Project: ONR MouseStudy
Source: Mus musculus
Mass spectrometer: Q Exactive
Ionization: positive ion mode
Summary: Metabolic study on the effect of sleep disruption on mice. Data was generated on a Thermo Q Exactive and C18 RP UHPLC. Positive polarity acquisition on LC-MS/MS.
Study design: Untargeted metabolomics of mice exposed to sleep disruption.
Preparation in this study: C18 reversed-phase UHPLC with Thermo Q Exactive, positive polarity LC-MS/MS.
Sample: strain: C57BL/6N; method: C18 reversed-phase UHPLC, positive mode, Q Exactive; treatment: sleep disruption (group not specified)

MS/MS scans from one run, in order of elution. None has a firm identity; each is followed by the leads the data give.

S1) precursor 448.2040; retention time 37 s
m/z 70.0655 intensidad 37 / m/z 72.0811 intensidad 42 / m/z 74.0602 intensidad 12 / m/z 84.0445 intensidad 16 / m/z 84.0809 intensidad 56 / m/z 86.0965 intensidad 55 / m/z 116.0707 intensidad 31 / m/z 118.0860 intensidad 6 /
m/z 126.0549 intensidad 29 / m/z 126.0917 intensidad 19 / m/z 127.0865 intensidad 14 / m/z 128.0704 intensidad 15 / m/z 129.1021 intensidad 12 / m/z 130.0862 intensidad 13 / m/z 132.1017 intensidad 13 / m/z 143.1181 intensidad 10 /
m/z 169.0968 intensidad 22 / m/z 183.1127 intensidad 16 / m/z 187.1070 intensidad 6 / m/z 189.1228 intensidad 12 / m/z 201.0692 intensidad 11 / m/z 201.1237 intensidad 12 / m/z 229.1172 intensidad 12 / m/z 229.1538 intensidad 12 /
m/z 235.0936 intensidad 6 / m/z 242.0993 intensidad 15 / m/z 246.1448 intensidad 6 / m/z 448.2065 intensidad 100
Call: By mass alone: 143.1181 C7H15N2O+, 126.0917 C7H12NO+, 118.0860 C5H12NO2+, 116.0707 C5H10NO2+, 86.0965 C5H12N+, 84.0809 C5H10N+, 84.0445 C4H6NO+, 74.0602 C3H8NO+, 72.0811 C4H10N+, 70.0655 C4H8N+. Often a marker: 86.0965 (leucine or isoleucine immonium), 84.0809 (lysine or pipecolate immonium), 84.0445 (glutamate or glutamine fragment); isomers are possible.

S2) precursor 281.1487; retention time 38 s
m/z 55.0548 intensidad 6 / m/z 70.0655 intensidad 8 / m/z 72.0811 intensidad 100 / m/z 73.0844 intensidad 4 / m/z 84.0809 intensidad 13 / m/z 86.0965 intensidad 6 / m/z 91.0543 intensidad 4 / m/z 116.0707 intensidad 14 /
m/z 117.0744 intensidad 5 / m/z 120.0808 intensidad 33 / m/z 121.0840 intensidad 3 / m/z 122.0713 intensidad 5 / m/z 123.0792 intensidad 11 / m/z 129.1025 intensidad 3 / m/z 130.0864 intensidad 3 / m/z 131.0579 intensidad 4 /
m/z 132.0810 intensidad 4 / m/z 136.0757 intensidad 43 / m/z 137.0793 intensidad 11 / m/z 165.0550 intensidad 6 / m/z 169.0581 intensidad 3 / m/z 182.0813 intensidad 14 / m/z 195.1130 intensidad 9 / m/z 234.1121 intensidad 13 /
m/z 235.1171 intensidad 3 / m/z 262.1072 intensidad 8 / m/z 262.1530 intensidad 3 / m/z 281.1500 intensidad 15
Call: Tentatively Val-Tyr, CC(C)C(N)C(=O)NC(Cc1ccc(O)cc1)C(=O)O or a related isomer (C14H20N2O4, [M+H]+). Confidence 0.63.
Structure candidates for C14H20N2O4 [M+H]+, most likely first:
Val-Tyr, CC(C)C(N)C(=O)NC(Cc1ccc(O)cc1)C(=O)O: 0.20
Tyrosyl-Valine, CC(C)C(NC(=O)C(N)Cc1ccc(O)cc1)C(=O)O: 0.05
none of these: 0.75
Fragment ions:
281.1500 C14H21N2O4+ (precursor)
234.1121 C13H16NO3+ (loss of CH5NO)
195.1130 C10H15N2O2+ (loss of C4H6O2)
182.0813 C9H12NO3+ (loss of C5H9NO)
165.0550 C9H9O3+ (loss of C5H12N2O)
136.0757 C8H10NO+ (loss of C6H11NO3)
132.0810 C9H10N+ (loss of C5H11NO4)
120.0808 C8H10N+ (loss of C6H11NO4)
116.0707 C5H10NO2+ (loss of C9H11NO2)
86.0965 C5H12N+ (loss of C9H9NO4)
84.0809 C5H10N+ (loss of C9H11NO4)
72.0811 C4H10N+
70.0655 C4H8N+
55.0548 C4H7+

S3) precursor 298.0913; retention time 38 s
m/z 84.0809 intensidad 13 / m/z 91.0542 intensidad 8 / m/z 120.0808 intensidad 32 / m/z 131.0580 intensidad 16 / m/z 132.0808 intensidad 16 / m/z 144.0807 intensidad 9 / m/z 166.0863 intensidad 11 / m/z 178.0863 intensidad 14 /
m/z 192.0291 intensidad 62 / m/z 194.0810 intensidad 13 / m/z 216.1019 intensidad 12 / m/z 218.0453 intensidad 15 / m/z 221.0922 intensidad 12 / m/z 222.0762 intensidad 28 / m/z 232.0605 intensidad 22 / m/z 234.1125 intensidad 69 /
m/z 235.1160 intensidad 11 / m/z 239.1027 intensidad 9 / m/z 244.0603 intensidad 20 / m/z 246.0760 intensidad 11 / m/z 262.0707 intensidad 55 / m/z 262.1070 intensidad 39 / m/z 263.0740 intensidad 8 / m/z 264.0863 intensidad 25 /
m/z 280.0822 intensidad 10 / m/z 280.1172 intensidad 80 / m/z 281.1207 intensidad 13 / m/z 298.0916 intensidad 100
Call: Ion C13H16NO7+, likely [M+H]+ of C13H15NO7; structure open. A better scan would help confirm this. Confidence 0.79.
Fragment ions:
298.0916 C13H16NO7+ (precursor)
280.0822 C13H14NO6+ (loss of H2O)
262.0707 C13H12NO5+ (loss of 2 H2O)
244.0603 C13H10NO4+ (loss of 3 H2O)
232.0605 C12H10NO4+ (loss of CH6O3)
222.0762 C11H12NO4+ (loss of C2H4O3)
218.0453 C11H8NO4+ (loss of C2H8O3)
194.0810 C10H12NO3+ (loss of C3H4O4)
192.0291 C9H6NO4+ (loss of C4H10O3)
178.0863 C10H12NO2+ (loss of C3H4O5)
166.0863 C9H12NO2+ (loss of C4H4O5)
144.0807 C10H10N+ (loss of C3H6O7)
132.0808 C9H10N+ (loss of C4H6O7)
120.0808 C8H10N+ (loss of C5H6O7)
91.0542 C7H7+
84.0809 C5H10N+

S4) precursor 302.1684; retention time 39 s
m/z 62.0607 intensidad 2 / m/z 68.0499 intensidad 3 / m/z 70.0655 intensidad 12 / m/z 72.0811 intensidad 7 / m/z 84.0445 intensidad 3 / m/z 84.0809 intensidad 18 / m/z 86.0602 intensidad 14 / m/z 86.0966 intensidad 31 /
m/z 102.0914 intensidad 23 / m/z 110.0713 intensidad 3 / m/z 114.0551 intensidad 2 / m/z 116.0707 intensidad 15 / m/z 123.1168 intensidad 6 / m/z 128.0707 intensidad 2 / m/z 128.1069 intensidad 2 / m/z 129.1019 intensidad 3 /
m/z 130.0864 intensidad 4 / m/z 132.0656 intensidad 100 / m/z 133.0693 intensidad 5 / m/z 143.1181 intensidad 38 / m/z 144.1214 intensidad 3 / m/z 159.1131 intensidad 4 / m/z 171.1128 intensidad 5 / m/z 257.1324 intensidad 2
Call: By mass alone: 132.0656 C5H10NO3+, 123.1168 C9H15+, 116.0707 C5H10NO2+, 86.0966 C5H12N+, 86.0602 C4H8NO+, 84.0809 C5H10N+, 72.0811 C4H10N+, 70.0655 C4H8N+. Often a marker: 86.0966 (leucine or isoleucine immonium), 84.0809 (lysine or pipecolate immonium); isomers are possible.

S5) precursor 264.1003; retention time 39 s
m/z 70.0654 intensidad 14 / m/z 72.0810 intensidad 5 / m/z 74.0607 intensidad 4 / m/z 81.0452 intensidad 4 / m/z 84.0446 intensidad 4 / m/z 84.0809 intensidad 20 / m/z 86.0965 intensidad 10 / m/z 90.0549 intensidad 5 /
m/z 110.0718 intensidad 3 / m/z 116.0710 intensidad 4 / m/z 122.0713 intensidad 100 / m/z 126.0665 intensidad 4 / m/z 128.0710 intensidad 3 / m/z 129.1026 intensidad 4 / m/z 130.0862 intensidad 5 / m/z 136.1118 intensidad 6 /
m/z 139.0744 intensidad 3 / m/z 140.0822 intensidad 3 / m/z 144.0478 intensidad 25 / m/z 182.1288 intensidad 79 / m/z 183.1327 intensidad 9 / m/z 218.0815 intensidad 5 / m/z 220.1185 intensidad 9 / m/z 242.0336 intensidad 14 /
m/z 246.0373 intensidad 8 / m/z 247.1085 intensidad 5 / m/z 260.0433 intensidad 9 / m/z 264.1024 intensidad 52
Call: By mass alone: 136.1118 C9H14N+, 86.0965 C5H12N+, 84.0809 C5H10N+, 72.0810 C4H10N+, 70.0654 C4H8N+. Often a marker: 84.0809 (lysine or pipecolate immonium); isomers are possible. Ranked ion formulas (unconfirmed): C9H18N3O4S+ 0.10.

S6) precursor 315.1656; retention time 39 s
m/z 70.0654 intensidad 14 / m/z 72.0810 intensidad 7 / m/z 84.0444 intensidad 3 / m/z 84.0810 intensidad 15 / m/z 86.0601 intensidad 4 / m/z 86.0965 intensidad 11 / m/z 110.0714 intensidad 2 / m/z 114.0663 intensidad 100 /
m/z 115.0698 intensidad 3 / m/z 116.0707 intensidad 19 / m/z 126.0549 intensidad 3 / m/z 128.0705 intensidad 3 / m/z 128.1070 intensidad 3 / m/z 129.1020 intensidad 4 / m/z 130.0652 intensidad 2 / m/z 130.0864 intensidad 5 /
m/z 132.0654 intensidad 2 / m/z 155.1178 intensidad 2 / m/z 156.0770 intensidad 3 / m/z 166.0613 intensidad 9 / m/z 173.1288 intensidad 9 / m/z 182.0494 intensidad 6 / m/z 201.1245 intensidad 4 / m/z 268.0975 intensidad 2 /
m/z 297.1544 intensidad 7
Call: Best ion formula, uncertain: C13H23N4O5+. Another ion of the same compound would help confirm this. Confidence 0.87.
Fragment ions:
297.1544 C13H21N4O4+ (loss of H2O)
173.1288 C8H17N2O2+ (loss of C5H6N2O3)
166.0613 C7H8N3O2+ (loss of C6H15NO3)
130.0864 C6H12NO2+ (loss of C7H11N3O3)
114.0663 C4H8N3O+
86.0965 C5H12N+
84.0810 C5H10N+
72.0810 C4H10N+
70.0654 C4H8N+

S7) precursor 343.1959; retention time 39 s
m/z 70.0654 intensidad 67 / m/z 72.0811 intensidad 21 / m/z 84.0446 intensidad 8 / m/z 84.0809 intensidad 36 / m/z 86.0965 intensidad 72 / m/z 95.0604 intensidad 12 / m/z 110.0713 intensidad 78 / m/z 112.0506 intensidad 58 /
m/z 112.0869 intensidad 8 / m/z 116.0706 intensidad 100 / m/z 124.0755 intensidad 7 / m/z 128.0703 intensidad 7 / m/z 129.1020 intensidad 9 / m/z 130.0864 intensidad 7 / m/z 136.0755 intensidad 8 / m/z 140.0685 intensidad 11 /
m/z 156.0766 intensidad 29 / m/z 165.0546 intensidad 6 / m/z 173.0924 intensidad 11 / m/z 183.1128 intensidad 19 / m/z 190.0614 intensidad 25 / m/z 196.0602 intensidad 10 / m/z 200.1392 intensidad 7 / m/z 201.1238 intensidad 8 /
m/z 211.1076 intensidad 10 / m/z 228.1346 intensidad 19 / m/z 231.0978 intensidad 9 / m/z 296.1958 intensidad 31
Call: Tentatively Leu-Asn-Pro, CC(C)CC(N)C(=O)NC(CC(N)=O)C(=O)N1CCCC1C(=O)O or a related isomer (C15H26N4O5, [M+H]+). Confidence 0.51.
Structure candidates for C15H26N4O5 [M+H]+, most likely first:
Leu-Asn-Pro, CC(C)CC(N)C(=O)NC(CC(N)=O)C(=O)N1CCCC1C(=O)O: 0.12
Ile-Asn-Pro, CCC(C)C(N)C(=O)NC(CC(N)=O)C(=O)N1CCCC1C(=O)O: 0.06
none of these: 0.82
Fragment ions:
231.0978 C9H15N2O5+ (loss of C6H12N2)
228.1346 C10H18N3O3+ (loss of C5H9NO2)
211.1076 C10H15N2O3+ (loss of C5H12N2O2)
201.1238 C9H17N2O3+ (loss of C6H10N2O2)
200.1392 C9H18N3O2+ (loss of C6H9NO3)
196.0602 C9H10NO4+ (loss of C6H17N3O)
183.1128 C9H15N2O2+ (loss of C6H12N2O3)
173.0924 C7H13N2O3+ (loss of C8H14N2O2)
165.0546 C9H9O3+ (loss of C6H18N4O2)
156.0766 C6H10N3O2+ (loss of C9H17NO3)
140.0685 C5H8N4O+•
136.0755 C8H10NO+
130.0864 C6H12NO2+
129.1020 C6H13N2O+
128.0703 C6H10NO2+
124.0755 C7H10NO+
116.0706 C5H10NO2+
112.0869 C5H10N3+
112.0506 C4H6N3O+
110.0713 C5H8N3+
95.0604 C5H7N2+
86.0965 C5H12N+
84.0809 C5H10N+
84.0446 C4H6NO+
72.0811 C4H10N+
70.0654 C4H8N+

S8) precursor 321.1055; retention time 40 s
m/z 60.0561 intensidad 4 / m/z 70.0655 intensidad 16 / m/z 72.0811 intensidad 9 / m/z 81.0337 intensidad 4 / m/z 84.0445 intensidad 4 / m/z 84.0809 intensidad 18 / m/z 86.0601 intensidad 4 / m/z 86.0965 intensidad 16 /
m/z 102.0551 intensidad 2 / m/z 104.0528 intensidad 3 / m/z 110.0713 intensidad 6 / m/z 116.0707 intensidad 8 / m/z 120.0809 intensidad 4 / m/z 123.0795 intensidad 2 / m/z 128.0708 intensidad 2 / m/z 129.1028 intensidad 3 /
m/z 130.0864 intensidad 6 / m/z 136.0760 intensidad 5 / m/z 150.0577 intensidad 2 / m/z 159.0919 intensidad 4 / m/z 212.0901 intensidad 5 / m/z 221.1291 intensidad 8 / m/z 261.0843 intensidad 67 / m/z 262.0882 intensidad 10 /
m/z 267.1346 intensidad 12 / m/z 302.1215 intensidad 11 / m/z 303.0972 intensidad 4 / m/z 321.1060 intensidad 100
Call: Best ion formula, uncertain: C13H18N2NaO6+. Another ion of the same compound would help confirm this. Confidence 0.78.
Fragment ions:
321.1060 C13H18N2NaO6+ (precursor)
261.0843 C11H14N2NaO4+ (loss of C2H4O2)
212.0901 C8H15NNaO4+ (loss of C5H3NO2)
159.0919 C10H11N2+ (loss of C3H7NaO6)
136.0760 C8H10NO+ (loss of C5H8NNaO5)
130.0864 C6H12NO2+ (loss of C7H6NNaO4)
129.1028 C6H13N2O+ (loss of C7H5NaO5)
120.0809 C8H10N+
116.0707 C5H10NO2+
86.0965 C5H12N+
86.0601 C4H8NO+
84.0809 C5H10N+
84.0445 C4H6NO+
81.0337 C5H5O+
72.0811 C4H10N+
70.0655 C4H8N+

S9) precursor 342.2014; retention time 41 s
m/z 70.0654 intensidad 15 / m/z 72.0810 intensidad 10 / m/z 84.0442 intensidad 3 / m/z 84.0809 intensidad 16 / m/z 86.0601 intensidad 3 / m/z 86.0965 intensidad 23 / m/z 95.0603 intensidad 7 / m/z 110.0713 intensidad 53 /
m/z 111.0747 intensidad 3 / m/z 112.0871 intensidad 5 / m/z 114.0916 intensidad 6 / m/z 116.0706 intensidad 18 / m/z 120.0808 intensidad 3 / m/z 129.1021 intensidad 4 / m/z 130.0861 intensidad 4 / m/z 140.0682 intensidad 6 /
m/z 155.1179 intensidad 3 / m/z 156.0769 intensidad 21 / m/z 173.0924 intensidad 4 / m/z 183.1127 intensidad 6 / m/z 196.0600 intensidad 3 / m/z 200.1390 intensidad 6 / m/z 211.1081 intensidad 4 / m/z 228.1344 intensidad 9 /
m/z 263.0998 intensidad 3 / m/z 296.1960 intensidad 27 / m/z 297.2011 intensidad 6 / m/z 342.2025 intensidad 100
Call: Best ion formula, uncertain: C16H28N3O5+. Confidence 0.75.
Fragment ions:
342.2025 C16H28N3O5+ (precursor)
296.1960 C15H26N3O3+ (loss of CH2O2)
228.1344 C10H18N3O3+ (loss of C6H10O2)
211.1081 C10H15N2O3+ (loss of C6H13NO2)
200.1390 C9H18N3O2+ (loss of C7H10O3)
196.0600 C9H10NO4+ (loss of C7H18N2O)
183.1127 C9H15N2O2+ (loss of C7H13NO3)
173.0924 C7H13N2O3+ (loss of C9H15NO2)
156.0769 C6H10N3O2+ (loss of C10H18O3)
155.1179 C8H15N2O+ (loss of C8H13NO4)
130.0861 C6H12NO2+
129.1021 C6H13N2O+
120.0808 C8H10N+
116.0706 C5H10NO2+
114.0916 C6H12NO+
112.0871 C5H10N3+
110.0713 C5H8N3+
95.0603 C5H7N2+
86.0965 C5H12N+
86.0601 C4H8NO+
84.0809 C5H10N+
84.0442 C4H6NO+
72.0810 C4H10N+
70.0654 C4H8N+

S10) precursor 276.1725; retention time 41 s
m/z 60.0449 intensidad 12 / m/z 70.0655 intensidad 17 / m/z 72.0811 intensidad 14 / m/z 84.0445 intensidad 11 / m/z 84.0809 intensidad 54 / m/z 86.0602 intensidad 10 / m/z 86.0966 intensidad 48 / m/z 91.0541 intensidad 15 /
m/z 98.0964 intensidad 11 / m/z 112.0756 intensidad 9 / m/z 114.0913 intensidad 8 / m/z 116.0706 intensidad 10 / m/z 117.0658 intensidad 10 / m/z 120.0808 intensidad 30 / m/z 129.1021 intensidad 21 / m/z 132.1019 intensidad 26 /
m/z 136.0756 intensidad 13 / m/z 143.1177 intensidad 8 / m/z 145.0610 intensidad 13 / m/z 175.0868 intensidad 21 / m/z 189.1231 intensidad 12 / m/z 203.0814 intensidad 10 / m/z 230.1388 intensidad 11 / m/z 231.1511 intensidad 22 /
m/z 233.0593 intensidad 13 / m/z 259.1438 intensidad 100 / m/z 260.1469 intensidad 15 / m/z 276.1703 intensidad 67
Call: Best ion formula, uncertain: C15H22N3O2+. Confidence 0.79.
Fragment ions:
276.1703 C15H22N3O2+ (precursor)
259.1438 C15H19N2O2+ (loss of NH3)
203.0814 C11H11N2O2+ (loss of C4H11N)
175.0868 C10H11N2O+ (loss of C5H11NO)
143.1177 C7H15N2O+ (loss of C8H7NO)
136.0756 C8H10NO+ (loss of C7H12N2O)
132.1019 C6H14NO2+ (loss of C9H8N2)
129.1021 C6H13N2O+ (loss of C9H9NO)
120.0808 C8H10N+ (loss of C7H12N2O2)
117.0658 C4H9N2O2+ (loss of C11H13N)
116.0706 C5H10NO2+ (loss of C10H12N2)
114.0913 C6H12NO+ (loss of C9H10N2O)
112.0756 C6H10NO+ (loss of C9H12N2O)
98.0964 C6H12N+ (loss of C9H10N2O2)
91.0541 C7H7+ (loss of C8H15N3O2)
86.0966 C5H12N+ (loss of C10H10N2O2)
86.0602 C4H8NO+ (loss of C11H14N2O)
84.0809 C5H10N+ (loss of C10H12N2O2)
84.0445 C4H6NO+ (loss of C11H16N2O)
72.0811 C4H10N+
70.0655 C4H8N+
60.0449 C2H6NO+

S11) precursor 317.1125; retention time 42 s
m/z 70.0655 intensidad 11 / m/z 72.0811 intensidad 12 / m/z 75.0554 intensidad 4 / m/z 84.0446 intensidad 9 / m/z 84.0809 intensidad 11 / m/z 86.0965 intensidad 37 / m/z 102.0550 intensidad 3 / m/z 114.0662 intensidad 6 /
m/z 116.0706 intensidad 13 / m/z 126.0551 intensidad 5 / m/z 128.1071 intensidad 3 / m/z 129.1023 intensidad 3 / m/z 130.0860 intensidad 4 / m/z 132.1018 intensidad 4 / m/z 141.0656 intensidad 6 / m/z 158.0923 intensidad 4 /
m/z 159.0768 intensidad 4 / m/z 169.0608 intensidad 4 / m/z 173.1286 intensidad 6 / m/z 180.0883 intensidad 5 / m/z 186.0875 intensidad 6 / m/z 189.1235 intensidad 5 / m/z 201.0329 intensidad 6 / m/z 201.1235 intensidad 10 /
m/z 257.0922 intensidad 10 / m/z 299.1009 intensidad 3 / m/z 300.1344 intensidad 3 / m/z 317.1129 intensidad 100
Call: Precursor loses C2H4O2 to 257.0922. Ranked ion formulas (unconfirmed): C16H17N2O5+ 0.82. The first would be C16H16N2O5 as [M+H]+. Assuming C16H17N2O5+: fragments: 299.1009 C16H15N2O4+, 257.0922 C14H13N2O3+, 169.0608 C7H9N2O3+, 159.0768 C6H11N2O3+, 141.0656 C6H9N2O2+, 130.0860 C6H12NO2+, 126.0551 C6H8NO2+, 116.0706 C5H10NO2+, 102.0550 C4H8NO2+, 84.0809 C5H10N+, 84.0446 C4H6NO+, 75.0554 C2H7N2O+, 72.0811 C4H10N+, 70.0655 C4H8N+.

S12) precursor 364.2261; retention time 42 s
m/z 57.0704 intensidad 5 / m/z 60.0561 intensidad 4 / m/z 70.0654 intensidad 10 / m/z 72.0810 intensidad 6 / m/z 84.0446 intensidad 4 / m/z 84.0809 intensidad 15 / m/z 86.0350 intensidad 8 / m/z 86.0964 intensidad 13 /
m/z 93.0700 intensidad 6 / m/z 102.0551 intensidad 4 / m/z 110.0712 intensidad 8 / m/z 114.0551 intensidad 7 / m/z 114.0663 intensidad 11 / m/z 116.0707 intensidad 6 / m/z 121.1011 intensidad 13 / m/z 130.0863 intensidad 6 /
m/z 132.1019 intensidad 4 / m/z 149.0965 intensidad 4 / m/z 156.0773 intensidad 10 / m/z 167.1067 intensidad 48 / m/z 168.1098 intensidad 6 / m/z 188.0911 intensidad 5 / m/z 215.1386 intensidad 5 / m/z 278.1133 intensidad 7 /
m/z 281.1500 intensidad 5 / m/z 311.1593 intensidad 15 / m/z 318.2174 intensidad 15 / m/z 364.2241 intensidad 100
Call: By mass alone: 149.0965 C10H13O+, 116.0707 C5H10NO2+, 114.0551 C5H8NO2+, 102.0551 C4H8NO2+, 93.0700 C7H9+, 86.0964 C5H12N+, 84.0809 C5H10N+, 84.0446 C4H6NO+, 72.0810 C4H10N+, 70.0654 C4H8N+, 57.0704 C4H9+. Often a marker: 86.0964 (leucine or isoleucine immonium), 84.0809 (lysine or pipecolate immonium), 70.0654 (proline immonium); isomers are possible.

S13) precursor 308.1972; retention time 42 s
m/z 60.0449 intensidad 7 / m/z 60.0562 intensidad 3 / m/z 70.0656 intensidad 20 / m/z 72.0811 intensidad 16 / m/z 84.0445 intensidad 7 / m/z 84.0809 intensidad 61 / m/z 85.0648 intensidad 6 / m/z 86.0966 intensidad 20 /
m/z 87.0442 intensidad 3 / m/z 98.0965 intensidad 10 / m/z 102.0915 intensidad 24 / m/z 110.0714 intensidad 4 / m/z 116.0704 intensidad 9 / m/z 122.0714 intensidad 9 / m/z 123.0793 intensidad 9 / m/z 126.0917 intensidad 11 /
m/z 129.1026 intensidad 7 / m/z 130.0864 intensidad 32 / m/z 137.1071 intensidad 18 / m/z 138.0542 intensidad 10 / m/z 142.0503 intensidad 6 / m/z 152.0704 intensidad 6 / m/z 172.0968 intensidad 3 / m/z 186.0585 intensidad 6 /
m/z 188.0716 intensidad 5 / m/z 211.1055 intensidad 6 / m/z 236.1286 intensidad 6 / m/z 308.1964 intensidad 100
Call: Best ion formula, uncertain: C16H26N3O3+. A better scan would help confirm this. Confidence 0.79.
Fragment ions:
308.1964 C16H26N3O3+ (precursor)
236.1286 C13H18NO3+ (loss of C3H8N2)
172.0968 C8H14NO3+ (loss of C8H12N2)
152.0704 C8H10NO2+ (loss of C8H16N2O)
142.0503 C6H8NO3+ (loss of C10H18N2)
138.0542 C7H8NO2+ (loss of C9H18N2O)
137.1071 C8H13N2+ (loss of C8H13NO3)
130.0864 C6H12NO2+ (loss of C10H14N2O)
129.1026 C6H13N2O+ (loss of C10H13NO2)
126.0917 C7H12NO+ (loss of C9H14N2O2)
123.0793 C6H9N3+•
122.0714 C6H8N3+ (loss of C10H18O3)
116.0704 C5H10NO2+ (loss of C11H16N2O)
110.0714 C5H8N3+ (loss of C11H18O3)
102.0915 C5H12NO+
98.0965 C6H12N+
87.0442 C4H7O2+
86.0966 C5H12N+
85.0648 C5H9O+
84.0809 C5H10N+
84.0445 C4H6NO+
72.0811 C4H10N+
70.0656 C4H8N+
60.0449 C2H6NO+

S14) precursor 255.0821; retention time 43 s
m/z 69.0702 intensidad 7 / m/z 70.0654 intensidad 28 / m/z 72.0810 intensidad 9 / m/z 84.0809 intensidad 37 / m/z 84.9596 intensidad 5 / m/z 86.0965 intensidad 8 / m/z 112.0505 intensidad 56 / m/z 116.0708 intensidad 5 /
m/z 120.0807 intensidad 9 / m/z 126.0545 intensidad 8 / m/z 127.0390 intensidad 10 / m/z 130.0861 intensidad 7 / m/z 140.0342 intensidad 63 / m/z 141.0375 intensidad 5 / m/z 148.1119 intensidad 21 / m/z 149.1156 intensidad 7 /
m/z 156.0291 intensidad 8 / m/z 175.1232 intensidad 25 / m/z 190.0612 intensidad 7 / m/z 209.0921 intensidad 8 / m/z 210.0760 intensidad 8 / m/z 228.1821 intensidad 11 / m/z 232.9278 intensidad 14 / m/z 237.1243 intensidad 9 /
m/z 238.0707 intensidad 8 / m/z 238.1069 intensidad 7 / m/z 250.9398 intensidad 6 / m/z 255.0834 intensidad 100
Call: Unknown.

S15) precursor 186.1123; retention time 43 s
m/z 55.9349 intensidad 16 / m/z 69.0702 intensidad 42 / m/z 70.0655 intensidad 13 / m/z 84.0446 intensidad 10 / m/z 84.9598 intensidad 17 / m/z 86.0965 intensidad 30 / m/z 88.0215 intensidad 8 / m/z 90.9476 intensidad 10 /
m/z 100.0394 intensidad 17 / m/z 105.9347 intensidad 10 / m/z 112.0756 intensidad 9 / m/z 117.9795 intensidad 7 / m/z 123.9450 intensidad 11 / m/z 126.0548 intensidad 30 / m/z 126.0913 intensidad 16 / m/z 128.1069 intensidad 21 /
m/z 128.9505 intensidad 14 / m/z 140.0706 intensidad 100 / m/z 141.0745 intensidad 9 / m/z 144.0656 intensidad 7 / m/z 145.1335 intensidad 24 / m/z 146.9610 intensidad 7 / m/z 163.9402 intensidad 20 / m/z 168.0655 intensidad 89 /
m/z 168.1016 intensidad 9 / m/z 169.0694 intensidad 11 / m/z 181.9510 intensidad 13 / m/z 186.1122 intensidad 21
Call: Best ion formula, uncertain: C9H16NO3+. Confidence 0.72.
Fragment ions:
186.1122 C9H16NO3+ (precursor)
168.1016 C9H14NO2+ (loss of H2O)
144.0656 C6H10NO3+ (loss of C3H6)
140.0706 C7H10NO2+ (loss of C2H6O)
128.1069 C7H14NO+ (loss of C2H2O2)
126.0913 C7H12NO+ (loss of C2H4O2)
126.0548 C6H8NO2+ (loss of C3H8O)
112.0756 C6H10NO+ (loss of C3H6O2)
100.0394 C4H6NO2+ (loss of C5H10O)
86.0965 C5H12N+ (loss of C4H4O3)
84.0446 C4H6NO+ (loss of C5H10O2)
70.0655 C4H8N+ (loss of C5H8O3)
69.0702 C5H9+ (loss of C4H7NO3)

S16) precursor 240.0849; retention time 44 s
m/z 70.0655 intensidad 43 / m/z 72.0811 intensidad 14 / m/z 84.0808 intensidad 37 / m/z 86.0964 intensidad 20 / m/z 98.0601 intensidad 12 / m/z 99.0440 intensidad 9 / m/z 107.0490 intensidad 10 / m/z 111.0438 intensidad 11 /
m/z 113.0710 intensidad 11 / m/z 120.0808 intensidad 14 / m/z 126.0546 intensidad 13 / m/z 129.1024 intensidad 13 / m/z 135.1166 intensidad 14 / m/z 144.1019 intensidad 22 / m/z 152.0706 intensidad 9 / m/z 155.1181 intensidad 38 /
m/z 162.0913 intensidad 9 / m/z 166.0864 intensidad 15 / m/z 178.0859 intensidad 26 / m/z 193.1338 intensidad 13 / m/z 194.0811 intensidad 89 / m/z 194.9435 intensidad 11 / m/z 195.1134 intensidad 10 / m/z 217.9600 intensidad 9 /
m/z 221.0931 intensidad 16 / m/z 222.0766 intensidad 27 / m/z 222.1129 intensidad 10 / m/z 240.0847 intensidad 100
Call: By mass alone: 120.0808 C8H10N+, 86.0964 C5H12N+, 84.0808 C5H10N+, 72.0811 C4H10N+, 70.0655 C4H8N+. Often a marker: 120.0808 (phenylalanine immonium), 86.0964 (leucine or isoleucine immonium), 84.0808 (lysine or pipecolate immonium); isomers are possible.

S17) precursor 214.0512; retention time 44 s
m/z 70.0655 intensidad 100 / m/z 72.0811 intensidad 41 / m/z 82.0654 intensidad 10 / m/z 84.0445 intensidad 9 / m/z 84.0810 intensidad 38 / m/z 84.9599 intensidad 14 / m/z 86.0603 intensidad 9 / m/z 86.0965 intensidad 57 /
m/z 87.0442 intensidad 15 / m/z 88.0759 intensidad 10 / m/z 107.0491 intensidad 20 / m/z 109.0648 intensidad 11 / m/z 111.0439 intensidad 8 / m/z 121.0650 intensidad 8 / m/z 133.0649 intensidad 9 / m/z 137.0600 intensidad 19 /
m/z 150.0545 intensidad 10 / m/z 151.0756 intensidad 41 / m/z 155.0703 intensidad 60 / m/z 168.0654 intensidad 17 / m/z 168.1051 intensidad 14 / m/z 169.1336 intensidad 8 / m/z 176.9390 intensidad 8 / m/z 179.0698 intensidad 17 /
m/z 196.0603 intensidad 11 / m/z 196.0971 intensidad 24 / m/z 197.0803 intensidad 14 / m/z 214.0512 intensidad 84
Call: Best ion formula, uncertain: C7H13NNaO3S+. Another ion of the same compound would help confirm this. Confidence 0.69.
Fragment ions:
214.0512 C7H13NNaO3S+ (precursor)
111.0439 C6H7O2+ (loss of CH6NNaOS)
109.0648 C7H9O+ (loss of H4NNaO2S)
107.0491 C7H7O+ (loss of H6NNaO2S)
88.0759 C4H10NO+ (loss of C3H3NaO2S)
87.0442 C4H7O2+ (loss of C3H6NNaOS)
86.0965 C5H12N+ (loss of C2HNaO3S)
86.0603 C4H8NO+ (loss of C3H5NaO2S)
84.0810 C5H10N+ (loss of C2H3NaO3S)
84.0445 C4H6NO+ (loss of C3H7NaO2S)
82.0654 C5H8N+ (loss of C2H5NaO3S)
72.0811 C4H10N+ (loss of C3H3NaO3S)
70.0655 C4H8N+ (loss of C3H5NaO3S)

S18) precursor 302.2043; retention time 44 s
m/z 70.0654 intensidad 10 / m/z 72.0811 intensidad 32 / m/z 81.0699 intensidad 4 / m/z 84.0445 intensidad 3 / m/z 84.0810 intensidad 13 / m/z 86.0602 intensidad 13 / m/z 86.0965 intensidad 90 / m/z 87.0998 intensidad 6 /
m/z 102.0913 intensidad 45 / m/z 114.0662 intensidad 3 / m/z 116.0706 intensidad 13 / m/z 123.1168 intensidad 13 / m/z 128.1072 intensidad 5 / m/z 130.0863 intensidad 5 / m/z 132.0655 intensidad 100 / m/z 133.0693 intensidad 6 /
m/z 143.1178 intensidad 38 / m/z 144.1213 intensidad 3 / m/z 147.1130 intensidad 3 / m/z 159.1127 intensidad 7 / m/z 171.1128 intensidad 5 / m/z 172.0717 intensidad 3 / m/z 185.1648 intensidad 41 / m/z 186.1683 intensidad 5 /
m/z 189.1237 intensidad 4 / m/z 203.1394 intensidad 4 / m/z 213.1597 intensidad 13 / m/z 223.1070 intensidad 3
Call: By mass alone: 86.0965 C5H12N+, 86.0602 C4H8NO+, 84.0810 C5H10N+, 72.0811 C4H10N+, 70.0654 C4H8N+. Often a marker: 86.0965 (leucine or isoleucine immonium); isomers are possible.

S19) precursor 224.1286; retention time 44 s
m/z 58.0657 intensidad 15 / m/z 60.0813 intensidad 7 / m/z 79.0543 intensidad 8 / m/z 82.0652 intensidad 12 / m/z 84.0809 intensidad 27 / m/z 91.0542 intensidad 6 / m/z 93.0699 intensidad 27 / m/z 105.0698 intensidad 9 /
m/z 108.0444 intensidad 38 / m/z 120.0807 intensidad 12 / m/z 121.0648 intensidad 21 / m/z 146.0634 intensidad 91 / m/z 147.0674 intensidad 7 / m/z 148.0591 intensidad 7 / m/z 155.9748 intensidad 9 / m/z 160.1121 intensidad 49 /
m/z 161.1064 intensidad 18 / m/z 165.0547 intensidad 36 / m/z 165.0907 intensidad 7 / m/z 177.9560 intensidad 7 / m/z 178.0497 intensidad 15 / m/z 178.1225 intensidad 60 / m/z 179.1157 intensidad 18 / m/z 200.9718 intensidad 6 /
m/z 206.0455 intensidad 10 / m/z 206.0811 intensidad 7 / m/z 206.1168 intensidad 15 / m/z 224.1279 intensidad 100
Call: Best ion formula, uncertain: C12H18NO3+. Confidence 0.69.
Fragment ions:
224.1279 C12H18NO3+ (precursor)
206.1168 C12H16NO2+ (loss of H2O)
178.1225 C11H16NO+ (loss of CH2O2)
165.0907 C10H13O2+ (loss of C2H5NO)
165.0547 C9H9O3+ (loss of C3H9N)
160.1121 C11H14N+ (loss of CH2O2 + H2O)
121.0648 C8H9O+ (loss of C4H9NO2)
120.0807 C8H10N+ (loss of C4H8O3)
108.0444 C6H6NO+ (loss of C6H12O2)
105.0698 C8H9+ (loss of C4H9NO3)
93.0699 C7H9+ (loss of C5H9NO3)
91.0542 C7H7+ (loss of C5H11NO3)
84.0809 C5H10N+ (loss of C7H8O3)
82.0652 C5H8N+ (loss of C7H10O3)
79.0543 C6H7+ (loss of C6H11NO3)
60.0813 C3H10N+ (loss of C9H8O3)
58.0657 C3H8N+ (loss of C9H10O3)
